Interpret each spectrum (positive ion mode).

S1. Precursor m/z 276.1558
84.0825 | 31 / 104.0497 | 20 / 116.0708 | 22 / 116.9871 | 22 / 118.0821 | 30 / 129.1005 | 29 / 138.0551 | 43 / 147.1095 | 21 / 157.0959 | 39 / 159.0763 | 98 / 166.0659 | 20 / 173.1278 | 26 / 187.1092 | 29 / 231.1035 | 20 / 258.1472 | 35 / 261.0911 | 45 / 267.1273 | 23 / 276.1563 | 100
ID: Ion formula probably C11H22N3O5+. This scan alone may not settle the call. It comes off at 44 s.

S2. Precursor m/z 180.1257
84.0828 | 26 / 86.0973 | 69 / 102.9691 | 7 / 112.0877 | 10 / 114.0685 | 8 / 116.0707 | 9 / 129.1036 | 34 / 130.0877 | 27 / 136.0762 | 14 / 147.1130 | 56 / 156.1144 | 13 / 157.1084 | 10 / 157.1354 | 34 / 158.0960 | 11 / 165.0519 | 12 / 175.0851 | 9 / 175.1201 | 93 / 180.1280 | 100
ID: Small ions: 136.0762 C8H10NO+. No formula scored well. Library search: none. It comes off at 44 s.

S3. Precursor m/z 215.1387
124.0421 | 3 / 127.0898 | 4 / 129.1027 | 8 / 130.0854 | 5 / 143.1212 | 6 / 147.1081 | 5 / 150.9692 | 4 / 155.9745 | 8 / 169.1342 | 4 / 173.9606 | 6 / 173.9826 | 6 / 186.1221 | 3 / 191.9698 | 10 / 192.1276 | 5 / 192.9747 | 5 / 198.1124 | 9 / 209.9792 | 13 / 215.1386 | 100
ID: Ion formula probably C10H19N2O3+. It comes off at 39 s.

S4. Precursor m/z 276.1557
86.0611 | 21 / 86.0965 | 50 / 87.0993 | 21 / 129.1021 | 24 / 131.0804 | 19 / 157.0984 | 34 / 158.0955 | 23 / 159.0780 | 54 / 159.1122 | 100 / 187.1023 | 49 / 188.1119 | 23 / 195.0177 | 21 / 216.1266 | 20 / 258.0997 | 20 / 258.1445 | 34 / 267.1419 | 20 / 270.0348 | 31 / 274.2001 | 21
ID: Ion formula probably C11H22N3O5+. This scan alone may not settle the call. It comes off at 42 s.

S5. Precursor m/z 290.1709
86.0982 | 13 / 118.0852 | 11 / 120.0685 | 26 (C7H8N2+•) / 129.1053 | 11 / 130.0867 | 10 (C6H12NO2+ loss of C6H12N2O3) / 143.1175 | 73 (C7H15N2O+ loss of C5H9NO4) / 148.0612 | 10 (C5H10NO4+ loss of C7H14N2O) / 171.1134 | 85 (C8H15N2O2+ loss of C4H9NO3) / 172.0699 | 14 / 173.1301 | 13 / 175.0704 | 23 / 175.1204 | 40 / 187.1086 | 19 (C8H15N2O3+ loss of C4H9NO2) / 230.1095 | 11 / 271.1401 | 11 / 272.1641 | 27 / 273.1477 | 12 / 288.2018 | 100
ID: Ion formula probably C12H24N3O5+. (p = 0.57). It comes off at 40 s.
Chance of each structure for C12H23N3O5 [M+H]+: 7% Gly-Ile-Thr, CCC(C)C(NC(=O)CN)C(=O)NC(C(=O)O)C(C)O; 5% Leu-Gly-Thr, CC(C)CC(N)C(=O)NCC(=O)NC(C(=O)O)C(C)O; 4% Gly-Leu-Thr, CC(C)CC(NC(=O)CN)C(=O)NC(C(=O)O)C(C)O; 84% other

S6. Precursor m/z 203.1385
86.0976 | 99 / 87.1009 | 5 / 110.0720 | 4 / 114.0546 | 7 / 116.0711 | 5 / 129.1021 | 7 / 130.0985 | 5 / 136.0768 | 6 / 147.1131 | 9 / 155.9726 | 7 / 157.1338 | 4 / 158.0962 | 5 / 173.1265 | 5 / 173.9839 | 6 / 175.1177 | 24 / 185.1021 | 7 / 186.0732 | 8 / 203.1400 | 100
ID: The ion is C9H19N2O3+. This scan alone may not settle the call. It comes off at 42 s.

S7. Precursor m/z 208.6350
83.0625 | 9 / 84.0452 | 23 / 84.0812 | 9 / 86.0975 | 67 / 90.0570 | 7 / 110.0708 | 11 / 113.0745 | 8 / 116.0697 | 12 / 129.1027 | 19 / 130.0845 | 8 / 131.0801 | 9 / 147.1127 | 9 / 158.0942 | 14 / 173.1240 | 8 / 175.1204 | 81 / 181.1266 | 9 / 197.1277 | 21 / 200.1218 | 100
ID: No formula scored well. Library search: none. It comes off at 41 s.

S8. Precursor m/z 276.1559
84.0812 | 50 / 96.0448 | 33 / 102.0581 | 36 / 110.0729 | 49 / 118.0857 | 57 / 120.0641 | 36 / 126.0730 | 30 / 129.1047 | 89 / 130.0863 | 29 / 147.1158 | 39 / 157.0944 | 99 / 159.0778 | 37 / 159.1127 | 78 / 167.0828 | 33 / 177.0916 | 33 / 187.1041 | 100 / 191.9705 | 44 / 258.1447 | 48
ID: Small ions: 130.0863 C6H12NO2+, 96.0448 C5H6NO+, 84.0812 C5H10N+. No formula scored well. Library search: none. It comes off at 43 s.

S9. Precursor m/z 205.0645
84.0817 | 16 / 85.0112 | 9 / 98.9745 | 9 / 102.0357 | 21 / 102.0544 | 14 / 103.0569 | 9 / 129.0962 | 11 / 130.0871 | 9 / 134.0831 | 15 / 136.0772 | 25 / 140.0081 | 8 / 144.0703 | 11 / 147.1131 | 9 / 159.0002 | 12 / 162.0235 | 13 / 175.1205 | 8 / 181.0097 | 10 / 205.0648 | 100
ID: The ion is C7H13N2O3S+. This scan alone may not settle the call. It comes off at 40 s.

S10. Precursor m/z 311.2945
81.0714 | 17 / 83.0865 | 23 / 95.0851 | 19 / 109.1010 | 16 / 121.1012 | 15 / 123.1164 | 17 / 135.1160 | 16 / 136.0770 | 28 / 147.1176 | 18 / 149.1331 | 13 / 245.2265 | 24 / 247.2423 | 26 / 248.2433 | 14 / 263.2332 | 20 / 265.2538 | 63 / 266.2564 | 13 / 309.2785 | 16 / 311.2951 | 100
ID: A weak lead: FA 18:1 ethyl ester, C20H38O2, [M+H]+. It comes off at 40 s.

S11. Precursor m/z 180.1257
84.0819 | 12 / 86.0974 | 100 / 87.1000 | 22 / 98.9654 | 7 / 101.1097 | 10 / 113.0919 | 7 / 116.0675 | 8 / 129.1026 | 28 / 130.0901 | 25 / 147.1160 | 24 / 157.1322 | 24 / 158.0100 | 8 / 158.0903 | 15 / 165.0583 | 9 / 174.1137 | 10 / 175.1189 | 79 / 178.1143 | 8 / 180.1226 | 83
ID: Small ions: 129.1026 C6H13N2O+. No formula scored well. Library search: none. It comes off at 42 s.

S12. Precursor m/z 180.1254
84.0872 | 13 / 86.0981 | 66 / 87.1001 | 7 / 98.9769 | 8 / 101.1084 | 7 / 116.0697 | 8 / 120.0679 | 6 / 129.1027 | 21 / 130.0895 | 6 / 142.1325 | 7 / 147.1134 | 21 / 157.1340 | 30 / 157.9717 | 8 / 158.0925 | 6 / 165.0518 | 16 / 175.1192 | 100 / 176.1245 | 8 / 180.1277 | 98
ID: Ion formula probably C6H19N3OP+. This scan alone may not settle the call. Much of the strong signal is not assigned to this ion. It comes off at 43 s.

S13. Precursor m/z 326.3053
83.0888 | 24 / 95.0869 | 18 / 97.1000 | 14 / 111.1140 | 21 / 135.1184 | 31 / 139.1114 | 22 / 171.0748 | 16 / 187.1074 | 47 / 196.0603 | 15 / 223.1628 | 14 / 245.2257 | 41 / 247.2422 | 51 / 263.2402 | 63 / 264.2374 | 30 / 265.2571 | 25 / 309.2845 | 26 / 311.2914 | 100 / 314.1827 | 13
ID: The ion is C20H40NO2+. Much of the strong signal is not assigned to this ion. It comes off at 40 s.

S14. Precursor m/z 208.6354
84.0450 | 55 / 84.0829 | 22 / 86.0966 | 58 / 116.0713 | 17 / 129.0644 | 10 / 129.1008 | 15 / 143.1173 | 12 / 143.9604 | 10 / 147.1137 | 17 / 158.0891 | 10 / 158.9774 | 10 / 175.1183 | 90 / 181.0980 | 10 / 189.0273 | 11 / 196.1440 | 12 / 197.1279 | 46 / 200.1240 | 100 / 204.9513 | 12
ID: No formula scored well. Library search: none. It comes off at 40 s.

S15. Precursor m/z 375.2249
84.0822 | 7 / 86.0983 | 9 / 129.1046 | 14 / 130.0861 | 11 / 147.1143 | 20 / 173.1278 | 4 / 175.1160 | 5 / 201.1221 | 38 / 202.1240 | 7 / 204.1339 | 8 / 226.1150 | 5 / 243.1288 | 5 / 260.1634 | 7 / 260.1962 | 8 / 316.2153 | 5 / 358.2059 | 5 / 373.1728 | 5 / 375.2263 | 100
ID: Ion formula probably C16H31N4O6+. This scan alone may not settle the call. It comes off at 41 s.

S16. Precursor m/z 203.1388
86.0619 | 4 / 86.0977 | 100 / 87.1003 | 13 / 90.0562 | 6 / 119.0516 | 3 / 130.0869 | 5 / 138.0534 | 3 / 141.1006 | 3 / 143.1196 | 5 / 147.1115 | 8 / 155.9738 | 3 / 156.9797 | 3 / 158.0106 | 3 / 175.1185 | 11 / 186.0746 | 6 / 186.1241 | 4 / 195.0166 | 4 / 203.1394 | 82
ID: The ion is C9H19N2O3+. This scan alone may not settle the call. It comes off at 44 s.

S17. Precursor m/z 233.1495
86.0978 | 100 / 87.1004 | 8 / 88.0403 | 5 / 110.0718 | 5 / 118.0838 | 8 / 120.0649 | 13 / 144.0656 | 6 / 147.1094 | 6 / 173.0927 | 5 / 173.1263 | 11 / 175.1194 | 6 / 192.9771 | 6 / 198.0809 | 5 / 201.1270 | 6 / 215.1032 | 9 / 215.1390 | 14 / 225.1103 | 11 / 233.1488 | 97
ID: Ion C10H21N2O4+, likely [M+H]+ of C10H20N2O4; structure open. It comes off at 45 s.

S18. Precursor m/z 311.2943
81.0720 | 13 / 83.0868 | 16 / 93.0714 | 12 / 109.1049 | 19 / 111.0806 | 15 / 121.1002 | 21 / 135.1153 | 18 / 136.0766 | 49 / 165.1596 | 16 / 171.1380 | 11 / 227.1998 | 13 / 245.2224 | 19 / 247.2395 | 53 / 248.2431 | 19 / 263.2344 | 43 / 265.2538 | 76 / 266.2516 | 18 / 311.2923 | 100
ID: Losses from the precursor: C2H6O to 265.2538. Small ions: 111.0806 C7H11O+. No formula scored well. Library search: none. It comes off at 39 s.

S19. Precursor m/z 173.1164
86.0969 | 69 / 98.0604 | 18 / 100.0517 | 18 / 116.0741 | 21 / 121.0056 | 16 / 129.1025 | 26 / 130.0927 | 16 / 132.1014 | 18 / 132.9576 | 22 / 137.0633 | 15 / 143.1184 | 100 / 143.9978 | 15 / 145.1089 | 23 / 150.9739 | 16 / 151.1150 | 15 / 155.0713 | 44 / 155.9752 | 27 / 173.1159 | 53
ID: Small ions: 145.1089 C5H13N4O+, 143.1184 C7H15N2O+, 129.1025 C6H13N2O+, 98.0604 C5H8NO+. No formula scored well. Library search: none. It comes off at 45 s.

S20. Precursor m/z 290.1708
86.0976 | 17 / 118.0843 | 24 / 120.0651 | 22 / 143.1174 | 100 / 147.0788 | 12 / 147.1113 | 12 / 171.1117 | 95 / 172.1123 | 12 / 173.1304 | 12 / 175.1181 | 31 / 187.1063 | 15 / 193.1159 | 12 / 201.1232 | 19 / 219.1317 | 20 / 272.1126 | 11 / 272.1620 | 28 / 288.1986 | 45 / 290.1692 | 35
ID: Ion formula probably C12H24N3O5+. It comes off at 43 s.

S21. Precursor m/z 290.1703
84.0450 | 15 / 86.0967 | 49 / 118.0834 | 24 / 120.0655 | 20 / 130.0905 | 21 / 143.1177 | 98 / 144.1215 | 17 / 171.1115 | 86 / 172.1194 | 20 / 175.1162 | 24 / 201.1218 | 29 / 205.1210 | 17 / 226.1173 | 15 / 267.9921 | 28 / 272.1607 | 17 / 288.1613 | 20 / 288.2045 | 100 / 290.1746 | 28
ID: Ion formula probably C12H24N3O5+. This scan alone may not settle the call. It comes off at 42 s.

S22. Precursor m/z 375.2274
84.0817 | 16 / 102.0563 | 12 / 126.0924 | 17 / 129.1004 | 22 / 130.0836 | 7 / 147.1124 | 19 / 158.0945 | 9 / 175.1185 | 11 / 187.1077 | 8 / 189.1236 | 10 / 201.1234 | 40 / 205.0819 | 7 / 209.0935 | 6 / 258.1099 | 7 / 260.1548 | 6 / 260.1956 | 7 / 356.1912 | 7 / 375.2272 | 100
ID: Ion C21H31N2O4+, likely [M+H]+ of C21H30N2O4; structure open. It comes off at 42 s.

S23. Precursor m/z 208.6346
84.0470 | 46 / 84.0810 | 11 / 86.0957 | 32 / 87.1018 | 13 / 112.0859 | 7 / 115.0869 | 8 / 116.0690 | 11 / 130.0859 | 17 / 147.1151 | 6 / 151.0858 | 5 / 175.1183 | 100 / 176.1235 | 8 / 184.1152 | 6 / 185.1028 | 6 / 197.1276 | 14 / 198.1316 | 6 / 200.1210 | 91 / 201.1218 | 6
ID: No formula scored well. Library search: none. It comes off at 43 s.

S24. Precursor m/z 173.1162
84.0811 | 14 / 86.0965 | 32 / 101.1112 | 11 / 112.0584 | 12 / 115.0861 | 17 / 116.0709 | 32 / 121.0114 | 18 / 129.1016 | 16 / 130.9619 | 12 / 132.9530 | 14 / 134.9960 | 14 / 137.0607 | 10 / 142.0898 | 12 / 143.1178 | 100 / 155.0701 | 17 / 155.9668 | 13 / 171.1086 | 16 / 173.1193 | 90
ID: Small ions: 116.0709 C5H10NO2+, 115.0861 C5H11N2O+. No formula scored well. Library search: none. It comes off at 45 s.

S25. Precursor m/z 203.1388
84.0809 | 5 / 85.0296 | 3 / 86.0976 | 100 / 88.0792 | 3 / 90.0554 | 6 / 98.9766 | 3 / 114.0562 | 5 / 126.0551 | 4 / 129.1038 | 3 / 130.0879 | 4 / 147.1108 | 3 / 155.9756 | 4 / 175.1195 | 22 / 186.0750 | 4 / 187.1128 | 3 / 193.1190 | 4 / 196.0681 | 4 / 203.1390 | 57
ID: The ion is C9H19N2O3+. This scan alone may not settle the call. It comes off at 43 s.

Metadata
Sample origin: Mus musculus
MS platform: maXis
Preparation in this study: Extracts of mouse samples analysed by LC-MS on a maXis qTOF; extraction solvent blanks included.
This injection: genotype: wild type; model: MUP-uPA
Title: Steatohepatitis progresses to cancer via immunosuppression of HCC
Tags: HCC, NAFLD, NASH
Repository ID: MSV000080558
